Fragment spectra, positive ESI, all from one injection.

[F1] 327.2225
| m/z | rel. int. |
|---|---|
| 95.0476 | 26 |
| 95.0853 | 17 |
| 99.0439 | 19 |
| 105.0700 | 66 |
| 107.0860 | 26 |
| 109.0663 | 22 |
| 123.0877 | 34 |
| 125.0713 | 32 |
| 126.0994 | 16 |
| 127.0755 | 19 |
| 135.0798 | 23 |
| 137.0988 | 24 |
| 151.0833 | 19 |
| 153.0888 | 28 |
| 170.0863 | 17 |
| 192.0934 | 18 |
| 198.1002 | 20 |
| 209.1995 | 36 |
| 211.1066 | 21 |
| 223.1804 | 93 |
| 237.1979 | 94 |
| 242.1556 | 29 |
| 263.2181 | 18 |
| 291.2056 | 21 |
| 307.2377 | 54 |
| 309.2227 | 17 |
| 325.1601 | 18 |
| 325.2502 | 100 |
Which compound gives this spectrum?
Fragments with one fitting formula: 127.0755 C7H11O2+, 125.0713 C6H9N2O+, 107.0860 C8H11+, 105.0700 C8H9+, 95.0853 C7H11+. No confident formula. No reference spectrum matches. Retention time: 3.1 min.

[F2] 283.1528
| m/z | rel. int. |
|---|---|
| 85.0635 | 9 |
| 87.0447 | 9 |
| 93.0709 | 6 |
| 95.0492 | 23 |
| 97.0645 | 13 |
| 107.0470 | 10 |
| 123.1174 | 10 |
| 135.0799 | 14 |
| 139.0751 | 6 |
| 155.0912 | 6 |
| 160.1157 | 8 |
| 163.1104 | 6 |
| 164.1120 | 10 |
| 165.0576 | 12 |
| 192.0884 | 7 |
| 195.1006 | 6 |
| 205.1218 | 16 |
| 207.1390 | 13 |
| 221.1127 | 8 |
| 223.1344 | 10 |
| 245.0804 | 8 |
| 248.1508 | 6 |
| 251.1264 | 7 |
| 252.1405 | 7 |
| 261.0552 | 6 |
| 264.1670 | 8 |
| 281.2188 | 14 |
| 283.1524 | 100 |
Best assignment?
Losses from the precursor: CH4O to 251.1264, C3H9NO2 to 192.0884. Fragments with one fitting formula: 123.1174 C9H15+, 93.0709 C7H9+, 87.0447 C4H7O2+. No confident formula. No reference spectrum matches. Retention time: 3.1 min.

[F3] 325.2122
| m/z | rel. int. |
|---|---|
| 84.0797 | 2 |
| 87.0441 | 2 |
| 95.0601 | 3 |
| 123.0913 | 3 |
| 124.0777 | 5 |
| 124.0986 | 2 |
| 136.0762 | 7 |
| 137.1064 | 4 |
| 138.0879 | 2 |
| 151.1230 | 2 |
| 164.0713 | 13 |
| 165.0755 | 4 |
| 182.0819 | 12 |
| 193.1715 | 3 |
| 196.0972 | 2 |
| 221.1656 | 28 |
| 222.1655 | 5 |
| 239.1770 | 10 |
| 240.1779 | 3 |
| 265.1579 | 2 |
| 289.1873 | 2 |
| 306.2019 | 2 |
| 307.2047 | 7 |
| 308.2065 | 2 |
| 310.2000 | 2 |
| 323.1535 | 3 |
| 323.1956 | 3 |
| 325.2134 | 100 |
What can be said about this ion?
Tentative formulas, best first: C17H29N2O4+ 0.88. The first would be C17H28N2O4 as [M+H]+. Assuming C17H29N2O4+: assigned ions: 239.1770 C13H23N2O2+, 221.1656 C13H21N2O+, 196.0972 C10H14NO3+, 182.0819 C9H12NO3+, 164.0713 C9H10NO2+, 151.1230 C9H15N2+, 136.0762 C8H10NO+, 123.0913 C7H11N2+, 95.0601 C5H7N2+, 87.0441 C4H7O2+. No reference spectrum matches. Retention time: 2.9 min.

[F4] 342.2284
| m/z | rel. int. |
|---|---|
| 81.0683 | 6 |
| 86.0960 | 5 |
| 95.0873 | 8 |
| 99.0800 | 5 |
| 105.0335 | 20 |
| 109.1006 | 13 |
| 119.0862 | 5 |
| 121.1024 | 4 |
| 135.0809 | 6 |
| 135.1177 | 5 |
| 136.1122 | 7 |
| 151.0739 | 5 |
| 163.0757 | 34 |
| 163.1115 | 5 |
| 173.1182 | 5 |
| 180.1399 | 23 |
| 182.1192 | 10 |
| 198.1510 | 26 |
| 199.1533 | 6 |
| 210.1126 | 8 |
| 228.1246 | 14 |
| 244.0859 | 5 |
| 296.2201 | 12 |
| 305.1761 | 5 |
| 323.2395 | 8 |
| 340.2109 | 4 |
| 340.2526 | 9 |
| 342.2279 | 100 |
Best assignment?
Tentative composition C18H32NO5+. Retention time: 3.2 min.

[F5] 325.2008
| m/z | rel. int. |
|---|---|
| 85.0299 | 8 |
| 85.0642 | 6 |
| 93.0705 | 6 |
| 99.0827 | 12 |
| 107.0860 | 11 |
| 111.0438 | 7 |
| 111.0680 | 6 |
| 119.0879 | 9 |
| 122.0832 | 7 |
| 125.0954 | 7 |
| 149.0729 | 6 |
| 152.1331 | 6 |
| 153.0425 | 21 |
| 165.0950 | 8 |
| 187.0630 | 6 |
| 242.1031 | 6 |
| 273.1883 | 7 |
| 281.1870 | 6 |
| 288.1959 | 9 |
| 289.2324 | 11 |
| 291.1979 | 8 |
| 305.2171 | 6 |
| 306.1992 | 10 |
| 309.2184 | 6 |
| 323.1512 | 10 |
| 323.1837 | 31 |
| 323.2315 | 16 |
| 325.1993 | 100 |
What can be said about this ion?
Fragments with one fitting formula: 107.0860 C8H11+, 93.0705 C7H9+. No confident formula. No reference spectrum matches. Retention time: 3.1 min.

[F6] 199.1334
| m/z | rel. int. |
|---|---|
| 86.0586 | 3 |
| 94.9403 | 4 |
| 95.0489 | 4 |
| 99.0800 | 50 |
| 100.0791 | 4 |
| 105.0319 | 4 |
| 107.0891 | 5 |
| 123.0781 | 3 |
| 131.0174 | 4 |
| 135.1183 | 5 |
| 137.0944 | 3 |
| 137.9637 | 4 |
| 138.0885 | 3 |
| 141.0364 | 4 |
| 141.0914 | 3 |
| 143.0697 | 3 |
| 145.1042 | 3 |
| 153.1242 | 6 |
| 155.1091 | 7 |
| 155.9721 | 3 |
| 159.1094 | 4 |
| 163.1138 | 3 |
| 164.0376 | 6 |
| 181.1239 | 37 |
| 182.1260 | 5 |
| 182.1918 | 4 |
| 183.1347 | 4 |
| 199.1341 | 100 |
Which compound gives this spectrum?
Composition C11H19O3+; not identified further. Retention time: 3.3 min.

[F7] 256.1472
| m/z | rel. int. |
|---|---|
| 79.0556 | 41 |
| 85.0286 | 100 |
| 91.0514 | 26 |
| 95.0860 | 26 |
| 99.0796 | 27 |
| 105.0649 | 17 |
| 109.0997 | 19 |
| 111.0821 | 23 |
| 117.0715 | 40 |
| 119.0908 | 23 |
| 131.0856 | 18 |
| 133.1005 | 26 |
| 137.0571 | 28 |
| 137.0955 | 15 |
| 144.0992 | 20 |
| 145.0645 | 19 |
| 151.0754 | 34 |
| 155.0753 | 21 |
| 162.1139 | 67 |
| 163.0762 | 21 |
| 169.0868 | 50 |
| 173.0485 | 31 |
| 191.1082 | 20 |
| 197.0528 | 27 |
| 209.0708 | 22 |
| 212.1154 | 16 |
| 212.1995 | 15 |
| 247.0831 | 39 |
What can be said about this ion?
Fragments with one fitting formula: 95.0860 C7H11+. No confident formula. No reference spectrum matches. Retention time: 3.3 min.

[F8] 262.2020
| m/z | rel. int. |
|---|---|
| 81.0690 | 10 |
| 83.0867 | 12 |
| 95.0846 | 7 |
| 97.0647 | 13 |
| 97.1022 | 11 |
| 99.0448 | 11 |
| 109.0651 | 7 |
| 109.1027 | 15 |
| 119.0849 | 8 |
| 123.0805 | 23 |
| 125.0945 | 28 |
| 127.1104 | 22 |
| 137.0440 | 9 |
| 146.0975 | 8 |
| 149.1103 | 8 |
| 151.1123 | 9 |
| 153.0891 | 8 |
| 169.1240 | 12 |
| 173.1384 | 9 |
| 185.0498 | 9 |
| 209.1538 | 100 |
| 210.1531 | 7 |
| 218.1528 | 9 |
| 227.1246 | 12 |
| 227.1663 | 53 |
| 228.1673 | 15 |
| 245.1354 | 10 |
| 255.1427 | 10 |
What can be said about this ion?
Composition C13H28NO4+; not identified further. Another ion of the same compound would help confirm this. Retention time: 3.0 min.

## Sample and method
Species: Homo sapiens
MS platform: maXis
Study design: Longitudinal fecal metabolomics of human infant stool samples collected at about months of age. The design is observational, with sample groups such as delivery mode (C-section or vaginal) and recent antibiotic use.
Sample: treatment: antibiotic use within <6 months; material: stool; clinical group: born by C-section; extract: 90% EtOH
Dataset: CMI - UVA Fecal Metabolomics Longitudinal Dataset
